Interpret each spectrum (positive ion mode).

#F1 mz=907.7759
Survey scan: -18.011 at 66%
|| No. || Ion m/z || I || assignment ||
|| 1 || 907.7734 || 1.00 || C57H104NaO6+ (precursor) ||
|| 2 || 578.5240 || 0.31 ||  ||
|| 3 || 577.5208 || 0.18 || C37H69O4+ ||
|| 4 || 616.5045 || 0.15 ||  ||
|| 5 || 590.4869 || 0.11 ||  ||
|| 6 || 589.4828 || 0.10 ||  ||
|| 7 || 606.5565 || 0.10 ||  ||
|| 8 || 95.0856 || 0.09 || C7H11+ ||
|| 9 || 608.5657 || 0.08 ||  ||
|| 10 || 576.5093 || 0.08 ||  ||
|| 11 || 445.2369 || 0.07 ||  ||
|| 12 || 296.2311 || 0.07 ||  ||
|| 13 || 772.1486 || 0.07 ||  ||
|| 14 || 107.0857 || 0.06 || C8H11+ ||
|| 15 || 221.8680 || 0.06 ||  ||
|| 16 || 143.9782 || 0.04 ||  ||
|| 17 || 144.0289 || 0.04 ||  ||
|| 18 || 133.9656 || 0.04 ||  ||
|| 19 || 97.1273 || 0.04 ||  ||
Annotation: Ion formula probably C57H104NaO6+. tR 865 s. Collision energy 35.

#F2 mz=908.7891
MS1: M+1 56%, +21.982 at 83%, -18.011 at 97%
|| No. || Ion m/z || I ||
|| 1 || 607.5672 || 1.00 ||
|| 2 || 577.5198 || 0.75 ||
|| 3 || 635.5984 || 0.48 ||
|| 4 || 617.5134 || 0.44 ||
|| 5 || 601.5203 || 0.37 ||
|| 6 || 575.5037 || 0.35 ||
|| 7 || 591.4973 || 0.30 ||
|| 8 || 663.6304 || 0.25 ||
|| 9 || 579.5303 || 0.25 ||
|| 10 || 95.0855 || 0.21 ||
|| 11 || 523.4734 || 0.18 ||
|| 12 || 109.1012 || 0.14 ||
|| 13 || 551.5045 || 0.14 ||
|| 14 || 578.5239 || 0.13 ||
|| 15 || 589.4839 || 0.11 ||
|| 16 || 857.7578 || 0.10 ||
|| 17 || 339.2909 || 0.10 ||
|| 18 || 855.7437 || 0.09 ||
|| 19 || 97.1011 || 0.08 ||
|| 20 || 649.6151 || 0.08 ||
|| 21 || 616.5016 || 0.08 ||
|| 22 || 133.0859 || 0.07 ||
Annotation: Ion formula probably C55H104NO8+. The selected precursor is its M+2 isotope peak. tR 862 s. Collision energy 35.

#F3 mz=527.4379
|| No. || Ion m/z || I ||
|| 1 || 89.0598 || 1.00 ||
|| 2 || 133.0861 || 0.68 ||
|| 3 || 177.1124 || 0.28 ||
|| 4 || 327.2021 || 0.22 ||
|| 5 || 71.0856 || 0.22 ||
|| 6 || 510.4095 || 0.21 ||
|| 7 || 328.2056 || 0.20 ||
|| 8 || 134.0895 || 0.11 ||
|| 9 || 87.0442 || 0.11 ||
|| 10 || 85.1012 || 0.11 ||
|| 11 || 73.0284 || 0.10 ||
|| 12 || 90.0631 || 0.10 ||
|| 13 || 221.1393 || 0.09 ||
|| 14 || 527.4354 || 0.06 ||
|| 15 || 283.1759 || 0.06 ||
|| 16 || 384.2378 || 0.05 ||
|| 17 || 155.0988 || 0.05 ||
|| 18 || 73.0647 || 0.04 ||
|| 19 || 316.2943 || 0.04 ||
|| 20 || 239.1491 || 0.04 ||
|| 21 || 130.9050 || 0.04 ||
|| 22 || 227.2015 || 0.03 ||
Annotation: Ion formula probably C27H60NO8+. The selected precursor is its M+1 isotope peak. The spectrum may be mixed. tR 860 s. Collision energy 35.

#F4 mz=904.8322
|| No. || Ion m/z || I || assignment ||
|| 1 || 605.5478 || 1.00 ||  ||
|| 2 || 603.5361 || 0.46 || C39H71O4+ ||
|| 3 || 604.5398 || 0.43 ||  ||
|| 4 || 133.0861 || 0.28 ||  ||
|| 5 || 575.5057 || 0.23 || C37H67O4+ ||
|| 6 || 177.1123 || 0.16 ||  ||
|| 7 || 135.1169 || 0.15 ||  ||
|| 8 || 95.0855 || 0.15 || C7H11+ ||
|| 9 || 577.5230 || 0.11 ||  ||
|| 10 || 121.1015 || 0.11 ||  ||
|| 11 || 887.6654 || 0.09 ||  ||
|| 12 || 97.1012 || 0.08 || C7H13+ ||
|| 13 || 247.2430 || 0.08 || C18H31+ ||
|| 14 || 589.4835 || 0.08 ||  ||
|| 15 || 571.4724 || 0.07 ||  ||
|| 16 || 109.1014 || 0.07 || C8H13+ ||
|| 17 || 117.0913 || 0.07 || C6H13O2+ ||
|| 18 || 587.4683 || 0.07 ||  ||
|| 19 || 631.4991 || 0.07 ||  ||
|| 20 || 123.1170 || 0.07 || C9H15+ ||
|| 21 || 613.4795 || 0.06 ||  ||
|| 22 || 342.8263 || 0.06 ||  ||
Annotation: Ion formula C57H110NO6+; adduct and structure open. Class: Glycerolipids. The spectrum may be mixed. tR 868 s. Collision energy 35.

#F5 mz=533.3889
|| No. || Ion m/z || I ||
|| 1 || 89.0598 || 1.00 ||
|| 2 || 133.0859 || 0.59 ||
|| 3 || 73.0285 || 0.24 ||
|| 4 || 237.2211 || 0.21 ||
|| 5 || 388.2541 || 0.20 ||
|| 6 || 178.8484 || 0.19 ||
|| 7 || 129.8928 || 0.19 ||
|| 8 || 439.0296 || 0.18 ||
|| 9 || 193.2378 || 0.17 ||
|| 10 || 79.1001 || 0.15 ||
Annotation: Small ions: 133.0859 C6H13O3+, 89.0598 C4H9O2+, 73.0285 C3H5O2+. Often a marker: 133.0859 (polyethylene glycol unit), 89.0598 (polyethylene glycol unit); isomers are possible. The spectrum may be mixed. tR 860 s. Collision energy 35.

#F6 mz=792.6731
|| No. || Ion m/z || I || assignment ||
|| 1 || 493.3904 || 1.00 || C30H53O5+ ||
|| 2 || 89.0597 || 0.44 ||  ||
|| 3 || 603.5365 || 0.41 || C39H71O4+ ||
|| 4 || 133.0860 || 0.36 ||  ||
|| 5 || 177.1122 || 0.17 ||  ||
|| 6 || 109.1012 || 0.14 || C8H13+ ||
|| 7 || 87.0440 || 0.12 || C4H7O2+ ||
|| 8 || 493.4268 || 0.11 || C31H57O4+ ||
|| 9 || 95.0855 || 0.10 || C7H11+ ||
|| 10 || 519.4056 || 0.09 || C32H55O5+ ||
|| 11 || 521.4579 || 0.09 || C33H61O4+ ||
|| 12 || 575.5037 || 0.09 || C37H67O4+ ||
|| 13 || 577.5203 || 0.08 || C37H69O4+ ||
|| 14 || 519.4437 || 0.07 ||  ||
|| 15 || 97.1012 || 0.07 || C7H13+ ||
|| 16 || 265.2534 || 0.06 || C18H33O+ ||
|| 17 || 117.0909 || 0.06 || C6H13O2+ ||
|| 18 || 495.4435 || 0.06 ||  ||
|| 19 || 549.4890 || 0.05 || C35H65O4+ ||
|| 20 || 547.4759 || 0.05 ||  ||
|| 21 || 131.0704 || 0.04 || C6H11O3+ ||
|| 22 || 339.2896 || 0.04 || C21H39O3+ ||
Annotation: Ion formula probably C48H90NO7+. The spectrum may be mixed. tR 859 s. Collision energy 35.

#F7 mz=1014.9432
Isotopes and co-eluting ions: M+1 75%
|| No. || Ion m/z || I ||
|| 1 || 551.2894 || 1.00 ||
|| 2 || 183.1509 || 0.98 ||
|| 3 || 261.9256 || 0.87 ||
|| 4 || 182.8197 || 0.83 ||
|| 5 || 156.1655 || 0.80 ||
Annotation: Ion formula probably C65H124NO6+. This scan alone may not settle the call. Some main peaks are unassigned, so the spectrum may be mixed. tR 859 s. Collision energy 35.

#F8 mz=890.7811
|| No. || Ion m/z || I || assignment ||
|| 1 || 577.5206 || 1.00 || C37H69O4+ ||
|| 2 || 605.5516 || 0.83 || C39H73O4+ ||
|| 3 || 573.4893 || 0.64 || C37H65O4+ ||
|| 4 || 633.5834 || 0.46 || C41H77O4+ ||
|| 5 || 617.5145 || 0.42 || C39H69O5+ ||
|| 6 || 855.7458 || 0.41 || C55H99O6+ ||
|| 7 || 599.5039 || 0.41 ||  ||
|| 8 || 261.2220 || 0.33 || C18H29O+ ||
|| 9 || 575.5045 || 0.33 || C37H67O4+ ||
|| 10 || 95.0856 || 0.28 || C7H11+ ||
|| 11 || 591.5356 || 0.23 || C38H71O4+ ||
|| 12 || 109.1012 || 0.23 || C8H13+ ||
|| 13 || 121.1013 || 0.21 ||  ||
|| 14 || 135.1170 || 0.21 ||  ||
|| 15 || 591.4944 || 0.19 ||  ||
|| 16 || 603.5354 || 0.18 || C39H71O4+ ||
|| 17 || 601.5192 || 0.17 || C39H69O4+ ||
|| 18 || 97.1013 || 0.17 || C7H13+ ||
|| 19 || 265.2527 || 0.16 || C18H33O+ ||
|| 20 || 93.0700 || 0.15 || C7H9+ ||
|| 21 || 549.4885 || 0.13 || C35H65O4+ ||
|| 22 || 243.2113 || 0.12 || C18H27+ ||
Annotation: Ion formula probably C55H104NO7+. The spectrum may be mixed. tR 868 s. Collision energy 35.

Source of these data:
Organism: Homo sapiens
Instrument: Obitrap ID-X Tribrid
Study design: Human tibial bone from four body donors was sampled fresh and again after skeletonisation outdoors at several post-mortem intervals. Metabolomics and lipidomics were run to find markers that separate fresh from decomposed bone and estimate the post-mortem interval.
Clinical group: deceased body donor
Method: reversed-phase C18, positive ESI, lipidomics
Decomposition stage: Fresh
Time: 2-10 days (fresh, pre-placement)
Material: tibial bone
Title: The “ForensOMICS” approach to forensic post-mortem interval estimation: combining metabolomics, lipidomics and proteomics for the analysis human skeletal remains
